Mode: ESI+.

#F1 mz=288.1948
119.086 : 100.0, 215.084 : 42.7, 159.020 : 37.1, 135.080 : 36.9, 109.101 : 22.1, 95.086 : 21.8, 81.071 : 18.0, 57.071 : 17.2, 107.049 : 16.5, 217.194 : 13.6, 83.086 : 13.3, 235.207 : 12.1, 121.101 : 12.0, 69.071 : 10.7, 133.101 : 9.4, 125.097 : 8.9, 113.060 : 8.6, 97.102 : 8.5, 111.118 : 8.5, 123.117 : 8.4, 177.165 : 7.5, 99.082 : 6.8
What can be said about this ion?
C18H26NO2+; most likely C18H22O2 as [M+NH4]+. No structure assigned. It comes off at 15.2 min. CE 30.
Assigned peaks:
- 57.071 C4H9+
- 69.071 C5H9+
- 81.071 C6H9+
- 83.086 C6H11+
- 95.086 C7H11+
- 97.102 C7H13+
- 99.082 C6H11O+
- 107.049 C7H7O+
- 109.101 C8H13+
- 111.118 C8H15+
- 113.060 C6H9O2+
- 119.086 C9H11+
- 121.101 C9H13+
- 123.117 C9H15+
- 125.097 C8H13O+
- 133.101 C10H13+
- 135.080 C9H11O+
- 177.165 C13H21+

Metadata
Organism or sample type: Homo sapiens
Acquired on: Agilent 6545 QTOF
Run details: genotype: control (empty vector); material: breast cancer cells; strain: MDA-MB-231; extract: 80% methanol; chromatography: Reversed phase; Agilent InfityLab Poroshell 120 SB-C18 (100 x 2.1mm, 2.7um)
Title: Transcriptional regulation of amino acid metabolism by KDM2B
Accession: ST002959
